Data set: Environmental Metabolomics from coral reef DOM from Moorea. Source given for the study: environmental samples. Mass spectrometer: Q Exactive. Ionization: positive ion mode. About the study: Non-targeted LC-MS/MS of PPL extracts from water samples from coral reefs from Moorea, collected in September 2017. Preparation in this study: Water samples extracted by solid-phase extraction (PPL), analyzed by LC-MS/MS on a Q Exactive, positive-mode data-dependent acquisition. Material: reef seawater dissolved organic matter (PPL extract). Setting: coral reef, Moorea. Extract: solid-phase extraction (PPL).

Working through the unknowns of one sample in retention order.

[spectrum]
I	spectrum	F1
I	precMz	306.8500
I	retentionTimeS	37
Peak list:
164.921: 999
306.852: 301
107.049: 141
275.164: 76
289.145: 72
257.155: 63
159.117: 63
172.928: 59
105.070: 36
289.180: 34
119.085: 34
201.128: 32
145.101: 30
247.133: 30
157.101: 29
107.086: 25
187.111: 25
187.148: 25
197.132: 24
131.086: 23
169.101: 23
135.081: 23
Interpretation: No formula scored well. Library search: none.

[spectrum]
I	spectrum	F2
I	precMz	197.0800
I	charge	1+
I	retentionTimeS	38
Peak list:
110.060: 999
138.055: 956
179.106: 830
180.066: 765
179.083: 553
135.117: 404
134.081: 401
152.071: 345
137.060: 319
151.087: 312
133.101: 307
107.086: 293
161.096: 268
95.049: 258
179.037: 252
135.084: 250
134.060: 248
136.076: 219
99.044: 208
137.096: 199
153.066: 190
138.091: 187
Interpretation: Mass differences fit C2H4O2 to 137.060. Small ions: 152.071 C8H10NO2+, 138.055 C7H8NO2+, 137.060 C8H9O2+. No formula scored well. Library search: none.

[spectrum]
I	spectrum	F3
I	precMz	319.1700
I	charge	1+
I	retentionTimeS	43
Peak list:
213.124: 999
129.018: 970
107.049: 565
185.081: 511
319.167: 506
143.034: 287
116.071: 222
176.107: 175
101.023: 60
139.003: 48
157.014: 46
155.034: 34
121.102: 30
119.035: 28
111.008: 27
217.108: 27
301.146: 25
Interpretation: Small ions: 143.034 C6H7O4+, 129.018 C5H5O4+, 107.049 C7H7O+. No formula scored well. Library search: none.

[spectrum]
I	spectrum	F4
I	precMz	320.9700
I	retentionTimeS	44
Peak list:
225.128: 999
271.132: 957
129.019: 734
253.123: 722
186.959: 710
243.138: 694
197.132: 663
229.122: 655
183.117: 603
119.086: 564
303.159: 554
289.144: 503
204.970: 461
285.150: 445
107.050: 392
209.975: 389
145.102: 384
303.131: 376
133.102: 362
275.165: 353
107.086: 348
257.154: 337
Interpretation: Small ions: 119.086 C9H11+, 107.086 C8H11+, 107.050 C7H7O+. No formula scored well. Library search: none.

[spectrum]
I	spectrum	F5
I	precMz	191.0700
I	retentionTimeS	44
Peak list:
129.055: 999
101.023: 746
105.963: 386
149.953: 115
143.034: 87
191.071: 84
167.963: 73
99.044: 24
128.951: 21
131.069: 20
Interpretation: Small ions: 129.055 C6H9O3+, 101.023 C4H5O3+. No formula scored well. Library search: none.

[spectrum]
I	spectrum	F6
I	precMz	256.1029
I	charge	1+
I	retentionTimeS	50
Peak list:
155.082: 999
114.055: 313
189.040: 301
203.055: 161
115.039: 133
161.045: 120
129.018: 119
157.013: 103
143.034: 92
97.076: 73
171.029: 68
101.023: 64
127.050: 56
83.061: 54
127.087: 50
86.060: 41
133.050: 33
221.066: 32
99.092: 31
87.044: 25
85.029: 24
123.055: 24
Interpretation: Small ions: 155.082 C7H11N2O2+, 127.050 C5H7N2O2+, 97.076 C5H9N2+. No formula scored well. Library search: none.

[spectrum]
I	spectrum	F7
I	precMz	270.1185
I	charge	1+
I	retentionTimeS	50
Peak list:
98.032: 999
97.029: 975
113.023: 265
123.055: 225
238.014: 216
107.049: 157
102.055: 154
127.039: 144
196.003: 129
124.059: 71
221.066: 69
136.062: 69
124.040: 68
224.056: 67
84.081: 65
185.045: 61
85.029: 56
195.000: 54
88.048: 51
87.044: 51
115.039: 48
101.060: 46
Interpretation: Small ions: 136.062 C5H6N5+, 123.055 C6H7N2O+, 102.055 C4H8NO2+. No formula scored well. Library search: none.

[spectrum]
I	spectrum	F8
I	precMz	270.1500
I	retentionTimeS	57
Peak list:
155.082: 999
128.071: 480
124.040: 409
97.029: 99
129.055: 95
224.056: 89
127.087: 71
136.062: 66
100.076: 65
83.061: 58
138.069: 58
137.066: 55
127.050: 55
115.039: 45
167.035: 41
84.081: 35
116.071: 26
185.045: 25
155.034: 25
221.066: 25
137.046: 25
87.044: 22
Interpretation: Small ions: 136.062 C5H6N5+, 124.040 C6H6NO2+, 97.029 C5H5O2+. No formula scored well. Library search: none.

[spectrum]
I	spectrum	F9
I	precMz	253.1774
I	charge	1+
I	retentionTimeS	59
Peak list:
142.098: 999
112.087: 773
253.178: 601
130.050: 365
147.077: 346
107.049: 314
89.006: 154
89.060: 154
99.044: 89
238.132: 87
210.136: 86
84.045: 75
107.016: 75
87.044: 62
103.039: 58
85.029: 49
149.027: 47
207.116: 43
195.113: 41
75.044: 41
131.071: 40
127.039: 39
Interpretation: Small ions: 142.098 C6H12N3O+, 112.087 C5H10N3+, 89.060 C4H9O2+. Often a marker: 89.060 (polyethylene glycol unit); isomers are possible. No formula scored well. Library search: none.

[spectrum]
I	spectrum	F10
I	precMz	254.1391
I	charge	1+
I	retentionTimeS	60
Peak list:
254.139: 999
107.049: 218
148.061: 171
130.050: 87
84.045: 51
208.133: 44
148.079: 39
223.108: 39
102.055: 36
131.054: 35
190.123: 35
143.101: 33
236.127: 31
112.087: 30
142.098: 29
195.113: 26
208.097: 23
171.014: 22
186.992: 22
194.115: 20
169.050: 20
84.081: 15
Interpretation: Mass differences fit CH2O2 to 208.133, C2H6O to 208.097, CH2O2 + H2O to 190.123. Peaks explained: 148.061 C5H10NO4+, 107.049 C7H7O+. Best ion formula, uncertain: C13H20NO4+.

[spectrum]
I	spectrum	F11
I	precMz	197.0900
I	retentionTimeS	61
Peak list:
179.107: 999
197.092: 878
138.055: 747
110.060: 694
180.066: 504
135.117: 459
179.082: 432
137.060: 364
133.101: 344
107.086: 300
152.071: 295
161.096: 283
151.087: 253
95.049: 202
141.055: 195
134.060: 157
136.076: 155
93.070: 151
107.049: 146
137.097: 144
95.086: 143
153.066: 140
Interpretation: Small ions: 153.066 C7H9N2O2+. No formula scored well. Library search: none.

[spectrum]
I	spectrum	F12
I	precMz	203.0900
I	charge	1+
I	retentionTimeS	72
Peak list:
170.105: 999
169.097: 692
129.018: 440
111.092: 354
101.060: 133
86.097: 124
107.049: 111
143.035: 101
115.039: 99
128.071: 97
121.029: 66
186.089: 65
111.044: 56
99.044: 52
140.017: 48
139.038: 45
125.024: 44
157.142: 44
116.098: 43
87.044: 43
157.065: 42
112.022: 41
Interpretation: Small ions: 129.018 C5H5O4+, 111.092 C6H11N2+, 101.060 C5H9O2+. No formula scored well. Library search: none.

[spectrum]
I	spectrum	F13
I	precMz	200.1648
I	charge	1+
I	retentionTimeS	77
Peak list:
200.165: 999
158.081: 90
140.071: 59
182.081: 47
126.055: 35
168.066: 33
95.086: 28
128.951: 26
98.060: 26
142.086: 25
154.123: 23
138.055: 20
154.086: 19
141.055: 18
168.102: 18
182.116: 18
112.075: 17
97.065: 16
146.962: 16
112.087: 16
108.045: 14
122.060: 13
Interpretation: Mass differences fit C2H6O to 154.123. Best ion formula, uncertain: C11H22NO2+. The call may need more than this one scan.

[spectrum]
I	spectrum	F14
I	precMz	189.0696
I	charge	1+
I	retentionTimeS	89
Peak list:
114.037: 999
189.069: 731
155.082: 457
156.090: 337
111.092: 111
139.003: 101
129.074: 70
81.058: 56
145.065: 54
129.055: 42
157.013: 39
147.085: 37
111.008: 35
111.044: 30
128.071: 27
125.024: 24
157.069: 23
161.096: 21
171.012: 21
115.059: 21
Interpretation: Mass differences fit H2S to 155.082, C2H5NO2 to 114.037. Assigned ions: 155.082 C7H11N2O2+, 114.037 C5H8NS+, 111.092 C6H11N2+. Best ion formula, uncertain: C7H13N2O2S+.

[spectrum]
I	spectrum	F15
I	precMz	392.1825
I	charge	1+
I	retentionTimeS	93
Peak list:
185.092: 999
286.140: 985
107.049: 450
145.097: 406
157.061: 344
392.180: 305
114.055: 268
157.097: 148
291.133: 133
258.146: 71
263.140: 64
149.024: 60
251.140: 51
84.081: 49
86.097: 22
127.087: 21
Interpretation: Small ions: 157.061 C6H9N2O3+, 145.097 C6H13N2O2+, 107.049 C7H7O+. Tentative formulas, best first: C19H26N3O6+ (score 0.33, explains 98%). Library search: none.

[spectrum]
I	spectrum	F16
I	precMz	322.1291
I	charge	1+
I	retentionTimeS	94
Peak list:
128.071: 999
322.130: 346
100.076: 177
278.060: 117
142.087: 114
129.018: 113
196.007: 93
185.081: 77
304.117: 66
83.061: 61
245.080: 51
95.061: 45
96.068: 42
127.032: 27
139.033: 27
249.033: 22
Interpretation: Fragment formulas: 128.071 C6H10NO2+, 100.076 C5H10NO+. Best ion formula, uncertain: C16H20NO6+.

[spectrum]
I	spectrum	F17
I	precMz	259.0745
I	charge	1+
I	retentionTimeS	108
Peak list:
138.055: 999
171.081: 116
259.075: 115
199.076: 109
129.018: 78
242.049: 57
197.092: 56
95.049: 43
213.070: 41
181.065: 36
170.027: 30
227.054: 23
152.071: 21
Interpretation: Fragments: 242.049 C10H12NO4S+, 138.055 C7H8NO2+, 129.018 C5H5O4+. C10H15N2O4S+; most likely C10H14N2O4S as [M+H]+. No structure assigned. Likely class: Carboxylic acids and derivatives.

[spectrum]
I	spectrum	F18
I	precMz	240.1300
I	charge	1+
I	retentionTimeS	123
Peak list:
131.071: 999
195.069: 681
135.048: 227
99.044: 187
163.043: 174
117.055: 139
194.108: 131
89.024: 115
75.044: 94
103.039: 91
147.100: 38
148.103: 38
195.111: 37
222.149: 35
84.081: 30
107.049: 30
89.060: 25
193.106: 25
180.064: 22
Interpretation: No formula scored well. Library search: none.

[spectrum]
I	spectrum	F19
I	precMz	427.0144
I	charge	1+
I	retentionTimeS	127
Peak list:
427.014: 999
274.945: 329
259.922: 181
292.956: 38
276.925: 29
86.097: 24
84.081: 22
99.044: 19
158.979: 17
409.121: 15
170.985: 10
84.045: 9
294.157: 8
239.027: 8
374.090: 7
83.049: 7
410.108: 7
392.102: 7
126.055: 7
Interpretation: Small ions: 99.044 C5H7O2+, 86.097 C5H12N+, 84.081 C5H10N+. Tentative formulas, best first: C11H16N4O8PS2+ (score 0.09, explains 81%). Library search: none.

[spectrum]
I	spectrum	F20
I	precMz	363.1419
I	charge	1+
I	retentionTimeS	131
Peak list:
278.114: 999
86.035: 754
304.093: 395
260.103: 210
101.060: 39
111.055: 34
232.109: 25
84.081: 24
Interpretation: No formula scored well. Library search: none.

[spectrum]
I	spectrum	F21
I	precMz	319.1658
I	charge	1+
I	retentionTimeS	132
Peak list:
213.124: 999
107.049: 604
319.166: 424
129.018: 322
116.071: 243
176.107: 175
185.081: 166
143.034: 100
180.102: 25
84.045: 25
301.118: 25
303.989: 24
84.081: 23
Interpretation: Fragment formulas: 213.124 C10H17N2O3+, 107.049 C7H7O+. C17H23N2O4+; most likely C17H22N2O4 as [M+H]+. No structure assigned.

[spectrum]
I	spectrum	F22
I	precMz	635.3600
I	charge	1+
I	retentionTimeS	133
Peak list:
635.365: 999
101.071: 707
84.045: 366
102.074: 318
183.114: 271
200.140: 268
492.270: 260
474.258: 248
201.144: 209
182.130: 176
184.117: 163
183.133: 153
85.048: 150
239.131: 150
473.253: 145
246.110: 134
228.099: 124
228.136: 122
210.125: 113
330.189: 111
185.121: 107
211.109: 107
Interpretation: Small ions: 101.071 C4H9N2O+, 84.045 C4H6NO+. Often a marker: 84.045 (glutamate or glutamine fragment); isomers are possible. No formula scored well. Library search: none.
